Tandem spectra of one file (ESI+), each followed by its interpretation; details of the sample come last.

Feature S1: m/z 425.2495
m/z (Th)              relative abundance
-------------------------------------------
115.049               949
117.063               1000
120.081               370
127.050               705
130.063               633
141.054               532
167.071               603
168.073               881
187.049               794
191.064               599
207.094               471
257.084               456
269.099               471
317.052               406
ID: Low-mass fragments fit 141.054 C7H9O3+, 127.050 C5H7N2O2+, 120.081 C8H10N+. Often a marker: 120.081 (phenylalanine immonium); isomers are possible. Formula: undetermined. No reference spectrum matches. It comes off at 24.8 min.

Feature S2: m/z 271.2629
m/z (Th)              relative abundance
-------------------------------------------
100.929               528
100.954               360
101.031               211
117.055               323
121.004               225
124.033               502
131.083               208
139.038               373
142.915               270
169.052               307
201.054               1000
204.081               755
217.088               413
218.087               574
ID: Formula: undetermined. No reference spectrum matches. It comes off at 24.8 min.

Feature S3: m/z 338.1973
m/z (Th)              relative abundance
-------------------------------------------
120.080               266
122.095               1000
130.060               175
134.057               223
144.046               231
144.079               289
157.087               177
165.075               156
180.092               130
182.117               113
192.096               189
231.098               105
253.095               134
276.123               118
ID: Low-mass fragments fit 120.080 C8H10N+. Often a marker: 120.080 (phenylalanine immonium); isomers are possible. Formula: undetermined. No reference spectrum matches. It comes off at 24.7 min.

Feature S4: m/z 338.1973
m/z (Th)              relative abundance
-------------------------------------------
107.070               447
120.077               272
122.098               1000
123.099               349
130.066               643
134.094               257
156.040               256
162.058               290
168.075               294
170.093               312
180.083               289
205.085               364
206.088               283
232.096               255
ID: Low-mass fragments fit 107.070 C4H11O3+. Formula: undetermined. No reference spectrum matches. It comes off at 24.8 min.

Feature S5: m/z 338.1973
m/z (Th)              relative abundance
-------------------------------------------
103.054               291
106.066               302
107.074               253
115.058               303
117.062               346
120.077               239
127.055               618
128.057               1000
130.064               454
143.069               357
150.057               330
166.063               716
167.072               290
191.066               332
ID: Low-mass fragments fit 143.069 C7H11O3+, 103.054 C8H7+. Formula: undetermined. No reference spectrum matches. It comes off at 24.8 min.

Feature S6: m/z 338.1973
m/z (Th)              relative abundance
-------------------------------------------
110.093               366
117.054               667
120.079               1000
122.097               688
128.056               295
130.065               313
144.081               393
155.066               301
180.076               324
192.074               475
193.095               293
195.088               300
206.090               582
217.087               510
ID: Low-mass fragments fit 130.065 C9H8N+, 117.054 C5H9O3+. Often a marker: 130.065 (indole methylene); isomers are possible. Formula: undetermined. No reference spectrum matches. It comes off at 24.6 min.

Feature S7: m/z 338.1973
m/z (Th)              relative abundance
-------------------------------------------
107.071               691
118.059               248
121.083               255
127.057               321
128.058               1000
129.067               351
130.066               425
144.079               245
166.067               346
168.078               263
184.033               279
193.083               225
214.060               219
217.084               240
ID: Formula: undetermined. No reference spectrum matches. It comes off at 24.6 min.

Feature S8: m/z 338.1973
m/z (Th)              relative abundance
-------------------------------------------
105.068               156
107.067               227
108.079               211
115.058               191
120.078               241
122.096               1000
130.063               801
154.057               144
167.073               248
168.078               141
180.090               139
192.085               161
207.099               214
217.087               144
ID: Low-mass fragments fit 122.096 C8H12N+. Formula: undetermined. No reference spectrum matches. It comes off at 24.6 min.

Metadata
Species: Mostuea brunonis
Mass spectrometer: Agilent 6530 QTOF
Preparation in this study: Stem alkaloid extract analysed on an Agilent 6530 QTOF.
Study design: Alkaloid extract of Mostuea brunonis stems was profiled by LC-MS to characterize its alkaloids, including sarpagane-type.
Extract: alkaloid extract
Material: stem
Method: Agilent 6530 QTOF
Data set: Mostuea brunonis stem alkaloid extract
